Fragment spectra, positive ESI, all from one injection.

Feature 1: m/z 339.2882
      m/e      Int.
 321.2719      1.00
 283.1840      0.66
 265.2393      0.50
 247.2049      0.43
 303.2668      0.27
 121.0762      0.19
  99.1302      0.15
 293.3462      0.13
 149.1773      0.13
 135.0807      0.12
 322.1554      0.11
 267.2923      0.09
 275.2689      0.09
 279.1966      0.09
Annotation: Ion formula C21H39O3+; adduct and structure open. This scan alone may not settle the call. Some main peaks are unassigned, so the spectrum may be mixed. RT 16.3 min.

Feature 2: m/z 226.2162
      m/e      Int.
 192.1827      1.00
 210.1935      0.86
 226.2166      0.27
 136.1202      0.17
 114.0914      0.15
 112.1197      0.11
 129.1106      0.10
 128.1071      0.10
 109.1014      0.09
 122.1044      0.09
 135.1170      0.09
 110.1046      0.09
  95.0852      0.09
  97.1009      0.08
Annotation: Ion formula C14H28NO+; adduct and structure open. This scan alone may not settle the call. Some main peaks are unassigned, so the spectrum may be mixed. RT 16.3 min.

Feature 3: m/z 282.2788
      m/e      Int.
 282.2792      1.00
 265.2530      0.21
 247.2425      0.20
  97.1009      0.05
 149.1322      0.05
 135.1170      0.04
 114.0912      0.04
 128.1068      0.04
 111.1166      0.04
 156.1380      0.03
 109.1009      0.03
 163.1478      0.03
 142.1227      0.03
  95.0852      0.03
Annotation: A weak lead: FA 18:1 amide, C18H35NO, [M+H]+. Estimated probability 0.58. RT 16.6 min.
Assigned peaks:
  95.0852 C7H11+
  97.1009 C7H13+
  109.1009 C8H13+
  111.1166 C8H15+
  114.0912 C6H12NO+
  128.1068 C7H14NO+
  135.1170 C10H15+
  142.1227 C8H16NO+
  149.1322 C11H17+
  156.1380 C9H18NO+
  247.2425 C18H31+ (loss of H2O + NH3)
  265.2530 C18H33O+ (loss of NH3)
  282.2792 C18H36NO+ (precursor)

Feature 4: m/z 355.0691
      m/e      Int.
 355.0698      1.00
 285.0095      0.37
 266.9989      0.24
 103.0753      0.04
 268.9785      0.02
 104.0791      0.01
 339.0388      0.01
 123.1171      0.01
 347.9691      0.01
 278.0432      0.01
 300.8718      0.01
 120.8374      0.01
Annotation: Likely siloxane background ion. Estimated probability 0.95. RT 16.8 min.

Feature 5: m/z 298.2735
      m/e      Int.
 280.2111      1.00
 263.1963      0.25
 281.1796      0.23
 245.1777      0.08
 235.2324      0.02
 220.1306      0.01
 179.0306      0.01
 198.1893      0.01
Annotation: Ion formula probably C18H36NO2+. This scan alone may not settle the call. Some main peaks are unassigned, so the spectrum may be mixed. RT 17.2 min.

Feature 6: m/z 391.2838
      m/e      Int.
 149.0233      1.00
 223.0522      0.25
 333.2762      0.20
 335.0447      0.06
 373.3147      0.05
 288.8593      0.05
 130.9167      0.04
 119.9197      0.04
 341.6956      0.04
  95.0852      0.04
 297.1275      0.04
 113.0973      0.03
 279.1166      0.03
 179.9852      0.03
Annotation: [M+H]+ of C24H38O4; a weak lead is Dioctyl Phthalate, CCCCCCCCOC(=O)c1ccccc1C(=O)OCCCCCCCC or something close to it. Estimated probability 0.55. RT 17.2 min.
Ranked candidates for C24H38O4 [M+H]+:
  Dioctyl Phthalate, CCCCCCCCOC(=O)c1ccccc1C(=O)OCCCCCCCC (4%)
  Diisooctyl phthalate, CC(C)CCCCCOC(=O)c1ccccc1C(=O)OCCCCCC(C)C (4%)
  Di-n-2-propylpentylphthalate, CCCC(CCC)COC(=O)c1ccccc1C(=O)OCC(CCC)CCC (3%)
  not listed (89%)
Assigned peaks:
  149.0233 C8H5O3+

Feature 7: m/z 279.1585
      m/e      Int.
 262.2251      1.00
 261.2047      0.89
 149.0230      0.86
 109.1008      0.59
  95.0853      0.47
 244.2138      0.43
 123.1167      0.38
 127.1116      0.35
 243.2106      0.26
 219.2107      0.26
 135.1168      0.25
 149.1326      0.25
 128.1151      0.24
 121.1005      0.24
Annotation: Ion formula probably C16H23O4+. Estimated probability 0.84. RT 17.3 min.
Ranked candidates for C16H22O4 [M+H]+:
  Diisobutyl phthalate, CC(C)COC(=O)c1ccccc1C(=O)OCC(C)C (7%)
  Octyl hydrogen phthalate, CCCCCCCCOC(=O)c1ccccc1C(=O)O (4%)
  not listed (89%)
Assigned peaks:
  95.0853 C7H11+
  109.1008 C8H13+
  121.1005 C9H13+
  123.1167 C9H15+
  127.1116 C8H15O+
  135.1168 C10H15+
  149.0230 C8H5O3+
  149.1326 C11H17+

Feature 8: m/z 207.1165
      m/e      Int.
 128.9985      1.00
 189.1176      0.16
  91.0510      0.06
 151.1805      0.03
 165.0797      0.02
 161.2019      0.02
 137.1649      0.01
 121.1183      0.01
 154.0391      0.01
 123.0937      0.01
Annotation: Ion formula C16H15+; adduct and structure open. This scan alone may not settle the call. Some main peaks are unassigned, so the spectrum may be mixed. RT 17.3 min.

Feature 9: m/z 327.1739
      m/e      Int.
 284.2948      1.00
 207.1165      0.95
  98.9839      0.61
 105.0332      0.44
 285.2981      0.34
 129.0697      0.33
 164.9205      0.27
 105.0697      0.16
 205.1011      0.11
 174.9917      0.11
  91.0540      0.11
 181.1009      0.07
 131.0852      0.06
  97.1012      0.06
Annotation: Ion formula probably C24H23O+. RT 17.4 min.

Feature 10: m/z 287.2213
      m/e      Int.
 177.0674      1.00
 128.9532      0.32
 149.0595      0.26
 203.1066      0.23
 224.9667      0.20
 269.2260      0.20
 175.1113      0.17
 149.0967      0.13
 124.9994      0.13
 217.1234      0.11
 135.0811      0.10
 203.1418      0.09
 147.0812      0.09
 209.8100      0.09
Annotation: Ion formula probably C16H31O4+. This scan alone may not settle the call. RT 17.5 min.

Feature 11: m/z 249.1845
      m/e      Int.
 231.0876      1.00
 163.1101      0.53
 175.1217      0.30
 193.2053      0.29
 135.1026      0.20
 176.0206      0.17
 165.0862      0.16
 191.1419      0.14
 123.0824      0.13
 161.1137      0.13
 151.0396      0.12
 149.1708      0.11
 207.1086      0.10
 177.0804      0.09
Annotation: Ion formula C16H25O2+; adduct and structure open. This scan alone may not settle the call. Some main peaks are unassigned, so the spectrum may be mixed. RT 17.5 min.

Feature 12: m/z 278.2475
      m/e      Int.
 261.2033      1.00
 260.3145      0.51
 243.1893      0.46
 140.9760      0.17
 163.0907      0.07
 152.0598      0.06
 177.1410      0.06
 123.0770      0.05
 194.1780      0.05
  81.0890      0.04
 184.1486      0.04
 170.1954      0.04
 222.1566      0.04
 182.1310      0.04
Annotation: Ion formula C18H32NO+; adduct and structure open. This scan alone may not settle the call. Some main peaks are unassigned, so the spectrum may be mixed. RT 17.7 min.

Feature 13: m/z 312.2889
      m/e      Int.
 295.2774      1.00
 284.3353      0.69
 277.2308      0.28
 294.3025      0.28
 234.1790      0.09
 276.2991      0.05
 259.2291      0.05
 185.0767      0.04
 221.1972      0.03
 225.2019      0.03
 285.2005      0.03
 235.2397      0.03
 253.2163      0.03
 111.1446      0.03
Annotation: Ion formula probably C19H38NO2+. Some main peaks are unassigned, so the spectrum may be mixed. RT 17.7 min.

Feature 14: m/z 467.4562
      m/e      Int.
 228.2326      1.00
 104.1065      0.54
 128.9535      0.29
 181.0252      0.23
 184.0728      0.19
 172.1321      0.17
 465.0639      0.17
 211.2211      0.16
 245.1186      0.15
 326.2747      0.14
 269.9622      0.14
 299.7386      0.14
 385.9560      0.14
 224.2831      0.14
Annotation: Ion formula probably C29H59N2O2+. This scan alone may not settle the call. RT 17.8 min.

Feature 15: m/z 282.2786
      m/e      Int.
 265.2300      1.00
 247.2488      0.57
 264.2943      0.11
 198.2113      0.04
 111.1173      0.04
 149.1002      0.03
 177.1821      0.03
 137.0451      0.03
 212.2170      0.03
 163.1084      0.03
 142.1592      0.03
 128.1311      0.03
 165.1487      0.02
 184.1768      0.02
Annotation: Ion formula probably C18H36NO+. Some main peaks are unassigned, so the spectrum may be mixed. RT 17.9 min.

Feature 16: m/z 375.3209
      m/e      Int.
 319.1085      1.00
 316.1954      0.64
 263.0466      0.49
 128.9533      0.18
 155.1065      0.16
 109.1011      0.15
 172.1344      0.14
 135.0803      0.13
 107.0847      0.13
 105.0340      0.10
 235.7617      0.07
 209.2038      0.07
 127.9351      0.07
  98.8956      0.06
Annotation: By mass alone: 155.1065 C9H15O2+, 135.0803 C9H11O+, 109.1011 C8H13+. RT 18.1 min.

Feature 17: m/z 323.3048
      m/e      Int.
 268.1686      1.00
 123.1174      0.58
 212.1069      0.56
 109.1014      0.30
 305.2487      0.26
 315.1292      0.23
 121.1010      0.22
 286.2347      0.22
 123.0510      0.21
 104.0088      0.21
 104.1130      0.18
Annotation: Ion formula probably C20H39N2O+. This scan alone may not settle the call. RT 18.1 min.

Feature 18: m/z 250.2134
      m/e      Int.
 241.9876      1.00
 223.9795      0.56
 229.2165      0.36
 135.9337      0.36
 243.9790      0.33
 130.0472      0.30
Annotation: Ion formula probably C14H29NNaO+. This ion alone may not settle the call. Some main peaks are unassigned, so the spectrum may be mixed. RT 18.2 min.

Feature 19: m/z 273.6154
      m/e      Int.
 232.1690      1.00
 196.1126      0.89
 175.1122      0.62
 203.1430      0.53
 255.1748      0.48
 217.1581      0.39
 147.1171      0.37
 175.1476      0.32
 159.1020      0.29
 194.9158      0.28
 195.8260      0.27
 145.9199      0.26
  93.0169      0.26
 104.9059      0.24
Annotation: Unknown. RT 18.4 min.

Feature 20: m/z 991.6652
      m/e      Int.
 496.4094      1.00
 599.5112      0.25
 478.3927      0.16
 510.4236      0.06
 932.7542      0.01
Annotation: Ion formula C48H101N2O14P2+; adduct and structure open. This scan alone may not settle the call. RT 18.8 min.

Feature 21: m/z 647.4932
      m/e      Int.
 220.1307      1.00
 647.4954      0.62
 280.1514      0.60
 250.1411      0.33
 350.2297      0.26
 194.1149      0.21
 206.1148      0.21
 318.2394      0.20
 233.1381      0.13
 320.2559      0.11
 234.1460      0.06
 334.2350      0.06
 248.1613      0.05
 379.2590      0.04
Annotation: Ion C36H68N2NaO6+, likely [M+Na]+ of C36H68N2O6; structure open. Estimated probability 0.75. RT 19.1 min.
Assigned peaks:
  194.1149 C9H17NNaO2+
  206.1148 C10H17NNaO2+
  220.1307 C11H19NNaO2+
  233.1381 C11H21O5+
  234.1460 C12H21NNaO2+
  248.1613 C13H23NNaO2+
  250.1411 C12H21NNaO3+
  280.1514 C13H23NNaO4+
  318.2394 C18H33NNaO2+
  320.2559 C18H35NNaO2+
  334.2350 C18H33NNaO3+
  350.2297 C18H33NNaO4+
  379.2590 C21H35N2O4+
  647.4954 C36H68N2NaO6+ (precursor)

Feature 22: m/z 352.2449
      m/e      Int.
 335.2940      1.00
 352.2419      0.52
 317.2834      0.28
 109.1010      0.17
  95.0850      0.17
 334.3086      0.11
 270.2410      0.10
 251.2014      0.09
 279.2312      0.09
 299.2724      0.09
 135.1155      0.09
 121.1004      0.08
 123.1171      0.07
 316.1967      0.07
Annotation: By mass alone: 123.1171 C9H15+, 109.1010 C8H13+, 95.0850 C7H11+. RT 19.1 min.

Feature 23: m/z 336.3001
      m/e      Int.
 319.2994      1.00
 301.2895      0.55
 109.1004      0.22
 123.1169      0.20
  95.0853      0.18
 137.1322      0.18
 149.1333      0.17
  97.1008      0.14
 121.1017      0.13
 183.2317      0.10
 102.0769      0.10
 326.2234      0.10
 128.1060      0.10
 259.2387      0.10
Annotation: Ion formula probably C20H38N3O+. RT 19.3 min.

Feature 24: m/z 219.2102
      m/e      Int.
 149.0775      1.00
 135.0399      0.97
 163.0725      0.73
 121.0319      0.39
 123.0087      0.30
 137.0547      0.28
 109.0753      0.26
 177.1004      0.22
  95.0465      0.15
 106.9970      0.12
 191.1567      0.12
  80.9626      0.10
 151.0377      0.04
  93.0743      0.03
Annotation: Ion formula C16H27+; adduct and structure open. This scan alone may not settle the call. Some main peaks are unassigned, so the spectrum may be mixed. RT 19.5 min.

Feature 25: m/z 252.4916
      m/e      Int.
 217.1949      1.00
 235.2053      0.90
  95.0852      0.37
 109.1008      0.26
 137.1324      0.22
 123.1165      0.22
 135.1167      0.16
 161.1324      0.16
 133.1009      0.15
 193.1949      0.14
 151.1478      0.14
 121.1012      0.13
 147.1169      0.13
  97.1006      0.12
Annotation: No confident match or formula. RT 19.9 min.

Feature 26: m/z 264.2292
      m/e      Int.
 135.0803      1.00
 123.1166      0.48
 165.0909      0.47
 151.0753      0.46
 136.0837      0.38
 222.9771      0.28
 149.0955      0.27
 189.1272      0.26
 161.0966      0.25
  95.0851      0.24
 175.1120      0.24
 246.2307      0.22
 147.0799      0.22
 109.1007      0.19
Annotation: Not annotated. RT 20.1 min.

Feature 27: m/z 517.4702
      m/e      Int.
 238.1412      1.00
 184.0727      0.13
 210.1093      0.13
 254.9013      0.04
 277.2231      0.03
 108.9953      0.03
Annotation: Ion formula probably C31H62N2NaO2+. This ion alone may not settle the call. Some main peaks are unassigned, so the spectrum may be mixed. RT 20.2 min.

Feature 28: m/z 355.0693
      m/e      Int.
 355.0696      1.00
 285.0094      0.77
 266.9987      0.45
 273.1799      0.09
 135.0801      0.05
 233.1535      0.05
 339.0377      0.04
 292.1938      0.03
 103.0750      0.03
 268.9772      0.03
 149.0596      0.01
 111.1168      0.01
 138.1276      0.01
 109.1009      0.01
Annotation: Likely siloxane background ion. Estimated probability 0.95. RT 20.4 min.

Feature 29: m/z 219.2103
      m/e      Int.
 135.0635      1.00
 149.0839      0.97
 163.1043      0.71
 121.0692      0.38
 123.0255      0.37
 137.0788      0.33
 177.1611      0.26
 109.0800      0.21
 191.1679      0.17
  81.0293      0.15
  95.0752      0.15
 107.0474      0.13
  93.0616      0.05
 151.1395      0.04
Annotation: Ion formula C16H27+; adduct and structure open. This scan alone may not settle the call. Some main peaks are unassigned, so the spectrum may be mixed. RT 20.6 min.

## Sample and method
Sample origin: Homo sapiens
MS platform: LTQ Orbitrap Velos
Time: 3 hours
Method: lipidomics, positive mode
Treatment: mock infection
Material: Calu-3 2B4 cells
Data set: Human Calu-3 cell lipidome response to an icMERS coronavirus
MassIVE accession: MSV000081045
